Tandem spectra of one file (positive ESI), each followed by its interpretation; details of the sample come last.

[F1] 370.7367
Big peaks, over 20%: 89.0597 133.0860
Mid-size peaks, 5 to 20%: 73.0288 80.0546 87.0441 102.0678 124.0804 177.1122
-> Low-mass fragments fit 133.0860 C6H13O3+, 89.0597 C4H9O2+, 87.0441 C4H7O2+, 73.0288 C3H5O2+. Possible markers: 133.0860 (polyethylene glycol unit), 89.0597 (polyethylene glycol unit). No confident formula. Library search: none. Retention time: 3.6 min.

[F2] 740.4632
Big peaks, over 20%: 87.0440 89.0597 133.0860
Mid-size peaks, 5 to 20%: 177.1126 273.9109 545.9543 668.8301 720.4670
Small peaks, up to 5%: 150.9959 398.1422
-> [M+NH4]+ of C32H66O17, probably HO-PEG16-OH, OCCOCCOCCOCCOCCOCCOCCOCCOCCOCCOCCOCCOCCOCCOCCOCCO. Likely class: Organooxygen compounds. (p = 0.81). Retention time: 3.7 min.
Candidates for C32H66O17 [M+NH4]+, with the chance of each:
  HO-PEG16-OH, OCCOCCOCCOCCOCCOCCOCCOCCOCCOCCOCCOCCOCCOCCOCCOCCO (0.81)
  not listed (0.19)
Peak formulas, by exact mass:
  87.0440 C4H7O2+
  89.0597 C4H9O2+
  133.0860 C6H13O3+
  177.1126 C8H17O4+

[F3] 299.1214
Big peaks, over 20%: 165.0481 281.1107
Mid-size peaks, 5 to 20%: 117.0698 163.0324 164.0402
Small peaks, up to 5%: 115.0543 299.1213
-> [M+H]+ of C17H18N2OS; best candidate, uncertain: Cc1ccc2nc(SCC(C)(O)c3ccccc3)[nH]c2c1. Likely class: Benzimidazoles. (p = 0.62). Retention time: 3.7 min.
Candidates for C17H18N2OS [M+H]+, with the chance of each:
  Cc1ccc2nc(SCC(C)(O)c3ccccc3)[nH]c2c1 (0.62)
  not listed (0.38)
Peak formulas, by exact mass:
  115.0543 C9H7+ (C8H12N2OS lost)
  117.0698 C9H9+ (C8H10N2OS lost)
  163.0324 C8H7N2S+ (C9H12O lost)
  164.0402 C8H8N2S+•
  165.0481 C8H9N2S+ (C9H10O lost)
  281.1107 C17H17N2S+ (H2O lost)
  299.1213 precursor

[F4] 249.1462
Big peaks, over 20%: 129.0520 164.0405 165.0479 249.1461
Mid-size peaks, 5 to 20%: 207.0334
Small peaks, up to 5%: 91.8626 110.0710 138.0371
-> Tentative composition C13H22NaO3+. Retention time: 3.7 min.

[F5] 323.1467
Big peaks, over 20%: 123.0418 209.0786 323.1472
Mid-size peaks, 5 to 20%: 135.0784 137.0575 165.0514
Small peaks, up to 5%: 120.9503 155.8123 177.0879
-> Likely formula C15H24O6 ([M+Na]+, ion C15H24NaO6+). (p = 0.80). Retention time: 3.7 min.
Peak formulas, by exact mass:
  123.0418 C5H8NaO2+
  135.0784 C7H12NaO+ (C8H12O5 lost)
  137.0575 C6H10NaO2+ (C9H14O4 lost)
  165.0514 C7H10NaO3+ (C8H14O3 lost)
  177.0879 C9H14NaO2+ (C6H10O4 lost)
  209.0786 C9H14NaO4+ (C6H10O2 lost)
  323.1472 precursor

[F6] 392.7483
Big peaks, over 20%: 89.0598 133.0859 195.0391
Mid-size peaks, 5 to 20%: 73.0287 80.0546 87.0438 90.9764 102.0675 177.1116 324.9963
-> Low-mass fragments fit 133.0859 C6H13O3+, 89.0598 C4H9O2+, 87.0438 C4H7O2+, 73.0287 C3H5O2+. Possible markers: 133.0859 (polyethylene glycol unit), 89.0598 (polyethylene glycol unit). No confident formula. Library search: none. Retention time: 3.7 min.

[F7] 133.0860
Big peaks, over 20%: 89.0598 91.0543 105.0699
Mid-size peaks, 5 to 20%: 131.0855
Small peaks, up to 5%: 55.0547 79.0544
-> The ion is C6H13O3+. Retention time: 3.7 min.

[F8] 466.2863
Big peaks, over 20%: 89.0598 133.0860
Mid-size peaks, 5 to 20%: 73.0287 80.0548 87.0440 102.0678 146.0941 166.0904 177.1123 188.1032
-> Low-mass fragments fit 133.0860 C6H13O3+, 89.0598 C4H9O2+, 87.0440 C4H7O2+, 73.0287 C3H5O2+. Possible markers: 133.0860 (polyethylene glycol unit), 89.0598 (polyethylene glycol unit). No confident formula. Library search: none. Retention time: 3.9 min.

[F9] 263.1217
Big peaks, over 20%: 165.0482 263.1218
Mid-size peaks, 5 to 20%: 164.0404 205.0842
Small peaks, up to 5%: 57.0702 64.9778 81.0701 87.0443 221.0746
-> Low-mass fragments fit 81.0701 C6H9+, 57.0702 C4H9+. Candidate ion formulas, none certain: C14H19N2OS+, score 0.45. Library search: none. Retention time: 3.9 min.

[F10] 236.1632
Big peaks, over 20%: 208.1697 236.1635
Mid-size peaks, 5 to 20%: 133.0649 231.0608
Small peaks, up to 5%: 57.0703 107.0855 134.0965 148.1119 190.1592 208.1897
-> Likely formula C14H21NO2 ([M+H]+, ion C14H22NO2+). (p = 0.84). Retention time: 4.2 min.
Candidates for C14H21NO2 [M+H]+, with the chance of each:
  5-octylpyridine-2-carboxylic acid, CCCCCCCCc1ccc(C(=O)O)nc1 (0.21)
  not listed (0.79)
Peak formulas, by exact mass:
  57.0703 C4H9+ (C10H13NO2 lost)
  107.0855 C8H11+ (C6H11NO2 lost)
  133.0649 C9H9O+ (C5H13NO lost)
  134.0965 C9H12N+ (C5H10O2 lost)
  148.1119 C10H14N+ (C4H8O2 lost)
  190.1592 C13H20N+ (CH2O2 lost)
  208.1697 C13H22NO+ (CO lost)
  236.1635 precursor

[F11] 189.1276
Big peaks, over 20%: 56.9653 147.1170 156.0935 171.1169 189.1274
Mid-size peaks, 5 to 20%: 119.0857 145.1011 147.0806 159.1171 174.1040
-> The ion is C13H17O+. (p = 1.00). Retention time: 4.2 min.
Peak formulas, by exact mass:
  119.0857 C9H11+ (C4H6O lost)
  145.1011 C11H13+ (C2H4O lost)
  147.0806 C10H11O+ (C3H6 lost)
  147.1170 C11H15+ (C2H2O lost)
  156.0935 C12H12+•
  159.1171 C12H15+ (CH2O lost)
  171.1169 C13H15+ (H2O lost)
  174.1040 C12H14O+•
  189.1274 precursor

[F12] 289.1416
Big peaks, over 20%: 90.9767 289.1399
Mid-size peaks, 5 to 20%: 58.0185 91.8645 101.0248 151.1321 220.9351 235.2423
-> Tentative composition C15H22NaO4+. This scan alone may not settle the call. Much of the strong signal is not assigned to this ion. Retention time: 4.2 min.

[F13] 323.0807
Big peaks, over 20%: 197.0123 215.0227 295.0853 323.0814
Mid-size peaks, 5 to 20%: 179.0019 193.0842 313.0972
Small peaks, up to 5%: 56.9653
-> Likely metal adduct ion. (p = 0.71). Retention time: 4.3 min.

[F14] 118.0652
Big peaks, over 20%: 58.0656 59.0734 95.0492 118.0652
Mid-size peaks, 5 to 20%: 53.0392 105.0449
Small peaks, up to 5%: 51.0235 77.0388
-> The ion is C8H8N+. Retention time: 4.3 min.

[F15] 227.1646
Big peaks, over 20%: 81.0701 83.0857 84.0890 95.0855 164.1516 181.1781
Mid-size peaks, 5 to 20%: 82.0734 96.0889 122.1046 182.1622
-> Likely formula C13H22O3 ([M+H]+, ion C13H23O3+). Much of the strong signal is not assigned to this ion. Retention time: 4.4 min.

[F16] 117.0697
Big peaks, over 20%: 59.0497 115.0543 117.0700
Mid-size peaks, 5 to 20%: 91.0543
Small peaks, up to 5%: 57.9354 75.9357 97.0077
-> The ion is C9H9+. This scan alone may not settle the call. Retention time: 4.4 min.

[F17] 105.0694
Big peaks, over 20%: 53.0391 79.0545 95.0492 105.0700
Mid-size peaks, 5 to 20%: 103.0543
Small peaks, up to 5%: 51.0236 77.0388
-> The ion is C8H9+. Retention time: 4.4 min.

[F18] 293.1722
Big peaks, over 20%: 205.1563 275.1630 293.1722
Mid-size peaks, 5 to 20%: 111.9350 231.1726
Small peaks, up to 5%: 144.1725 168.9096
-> Likely formula C15H26O4 ([M+Na]+, ion C15H26NaO4+). (p = 0.82). Retention time: 4.4 min.
Peak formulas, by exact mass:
  205.1563 C12H22NaO+ (C3H4O3 lost)
  231.1726 C14H24NaO+ (CH2O3 lost)
  293.1722 precursor

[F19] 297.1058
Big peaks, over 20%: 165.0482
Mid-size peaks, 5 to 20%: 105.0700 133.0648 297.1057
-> Tentative composition C17H17N2OS+. (p = 0.89). Retention time: 4.5 min.
Peak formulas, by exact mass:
  105.0700 C8H9+ (C9H8N2OS lost)
  133.0648 C9H9O+ (C8H8N2S lost)
  165.0482 C8H9N2S+ (C9H8O lost)
  297.1057 precursor

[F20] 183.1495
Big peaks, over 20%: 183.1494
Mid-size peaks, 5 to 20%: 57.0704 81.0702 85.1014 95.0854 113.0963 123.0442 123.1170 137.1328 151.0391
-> Tentative composition C10H19N2O+. (p = 0.51). Retention time: 4.6 min.
Peak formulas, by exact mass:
  57.0704 C4H9+ (C6H10N2O lost)
  81.0702 C6H9+ (C4H10N2O lost)
  85.1014 C6H13+ (C4H6N2O lost)
  95.0854 C7H11+ (C3H8N2O lost)
  113.0963 C7H13O+ (C3H6N2 lost)
  123.1170 C9H15+ (CH4N2O lost)
  183.1494 precursor

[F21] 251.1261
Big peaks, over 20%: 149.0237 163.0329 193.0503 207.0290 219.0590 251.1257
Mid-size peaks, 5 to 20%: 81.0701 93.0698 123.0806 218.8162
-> Low-mass fragments fit 123.0806 C8H11O+, 93.0698 C7H9+, 81.0701 C6H9+. No confident formula. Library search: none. Retention time: 4.6 min.

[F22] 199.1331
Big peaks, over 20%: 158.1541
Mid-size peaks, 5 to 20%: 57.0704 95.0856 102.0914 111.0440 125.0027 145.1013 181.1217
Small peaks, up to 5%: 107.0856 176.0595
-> Likely formula C11H18O3 ([M+H]+, ion C11H19O3+). Much of the strong signal is not assigned to this ion. Retention time: 4.6 min.

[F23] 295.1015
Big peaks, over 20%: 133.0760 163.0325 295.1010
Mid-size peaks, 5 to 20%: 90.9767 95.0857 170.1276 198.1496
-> Tentative composition C16H15N4S+. (p = 0.73). Retention time: 4.6 min.
Peak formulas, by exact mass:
  133.0760 C8H9N2+ (C8H6N2S lost)
  163.0325 C8H7N2S+ (C8H8N2 lost)
  295.1010 precursor

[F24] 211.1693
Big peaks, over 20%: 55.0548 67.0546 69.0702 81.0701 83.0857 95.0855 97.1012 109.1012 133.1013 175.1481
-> Likely the lipid FA 13:1;O (C13H24O3, [M+H-H2O]+). (p = 0.74). Retention time: 4.7 min.
Peak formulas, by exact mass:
  55.0548 C4H7+ (C9H16O2 lost)
  67.0546 C5H7+ (C8H16O2 lost)
  69.0702 C5H9+ (C8H14O2 lost)
  81.0701 C6H9+ (C7H14O2 lost)
  83.0857 C6H11+ (C7H12O2 lost)
  95.0855 C7H11+ (C6H12O2 lost)
  97.1012 C7H13+ (C6H10O2 lost)
  109.1012 C8H13+ (C5H10O2 lost)
  133.1013 C10H13+ (C3H10O2 lost)
  175.1481 C13H19+ (2 H2O lost)

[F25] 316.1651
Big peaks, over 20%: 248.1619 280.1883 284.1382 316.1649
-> Tentative composition C14H28ClNNaO3+. (p = 0.68). Retention time: 4.7 min.
Peak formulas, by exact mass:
  280.1883 C14H27NNaO3+ (HCl lost)
  284.1382 C13H24ClNNaO2+ (CH4O lost)
  316.1649 precursor

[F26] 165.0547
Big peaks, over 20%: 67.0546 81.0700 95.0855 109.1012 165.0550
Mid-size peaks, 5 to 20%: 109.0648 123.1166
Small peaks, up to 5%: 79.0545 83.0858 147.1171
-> The ion is C9H9O3+. Retention time: 4.7 min.

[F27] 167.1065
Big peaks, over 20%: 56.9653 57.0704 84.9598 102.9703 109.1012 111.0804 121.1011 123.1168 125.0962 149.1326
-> Likely formula C10H14O2 ([M+H]+, ion C10H15O2+). (p = 0.81). Retention time: 4.8 min.
Candidates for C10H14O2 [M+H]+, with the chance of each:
  Dolichodial, C=C(C=O)C1CCC(C)C1C=O (0.25)
  4a-methyl-4,5,6,7-tetrahydro-3H-chromen-2-one, CC12CCCC=C1OC(=O)CC2 (0.20)
  1,2,4-trimethyl-8-oxabicyclo[3.2.1]oct-6-en-3-one, CC1C(=O)C(C)C2(C)C=CC1O2 (0.07)
  not listed (0.48)
Peak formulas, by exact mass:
  57.0704 C4H9+ (C6H6O2 lost)
  109.1012 C8H13+ (C2H2O2 lost)
  111.0804 C7H11O+ (C3H4O lost)
  121.1011 C9H13+ (CH2O2 lost)
  123.1168 C9H15+ (CO2 lost)
  125.0962 C8H13O+ (C2H2O lost)

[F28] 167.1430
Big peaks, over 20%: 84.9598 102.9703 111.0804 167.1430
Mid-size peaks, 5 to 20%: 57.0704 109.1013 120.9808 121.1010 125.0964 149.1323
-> Likely formula C11H18O ([M+H]+, ion C11H19O+). Much of the strong signal is not assigned to this ion. Retention time: 4.8 min.

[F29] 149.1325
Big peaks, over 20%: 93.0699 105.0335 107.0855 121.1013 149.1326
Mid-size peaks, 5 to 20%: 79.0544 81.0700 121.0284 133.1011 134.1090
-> The ion is C11H17+. Retention time: 4.8 min.

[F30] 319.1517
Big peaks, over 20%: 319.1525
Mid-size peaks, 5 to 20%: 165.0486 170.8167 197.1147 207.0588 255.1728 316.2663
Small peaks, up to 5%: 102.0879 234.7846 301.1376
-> Tentative composition C16H24NaO5+. Retention time: 4.8 min.

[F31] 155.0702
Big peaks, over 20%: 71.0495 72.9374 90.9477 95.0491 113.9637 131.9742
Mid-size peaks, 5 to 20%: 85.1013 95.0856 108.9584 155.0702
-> The ion is C8H11O3+. Much of the strong signal is not assigned to this ion. Retention time: 4.8 min.

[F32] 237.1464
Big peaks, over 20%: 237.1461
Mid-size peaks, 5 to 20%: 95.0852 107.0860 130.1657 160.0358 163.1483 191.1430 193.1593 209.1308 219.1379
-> The ion is C12H22NaO3+. This scan alone may not settle the call. Retention time: 4.9 min.

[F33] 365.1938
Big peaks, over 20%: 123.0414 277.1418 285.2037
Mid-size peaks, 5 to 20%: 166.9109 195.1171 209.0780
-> Tentative composition C18H30NaO6+. This scan alone may not settle the call. (p = 0.76). Retention time: 4.9 min.
Peak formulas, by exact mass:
  123.0414 C5H8NaO2+
  195.1171 C15H15+ (C3H15NaO6 lost)
  209.0780 C9H14NaO4+ (C9H16O2 lost)
  277.1418 C14H22NaO4+ (C4H8O2 lost)

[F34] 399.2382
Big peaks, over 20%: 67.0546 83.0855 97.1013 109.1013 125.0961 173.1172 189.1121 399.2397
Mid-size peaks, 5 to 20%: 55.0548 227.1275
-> Likely formula C21H34O7 ([M+H]+, ion C21H35O7+). (p = 0.71). Retention time: 4.9 min.
Peak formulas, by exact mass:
  55.0548 C4H7+
  67.0546 C5H7+
  83.0855 C6H11+
  97.1013 C7H13+
  109.1013 C8H13+
  125.0961 C8H13O+
  173.1172 C9H17O3+
  189.1121 C9H17O4+
  227.1275 C12H19O4+ (C9H16O3 lost)
  399.2397 precursor

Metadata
Source given for the study: environmental samples
Mass spectrometer: Q Exactive
Method: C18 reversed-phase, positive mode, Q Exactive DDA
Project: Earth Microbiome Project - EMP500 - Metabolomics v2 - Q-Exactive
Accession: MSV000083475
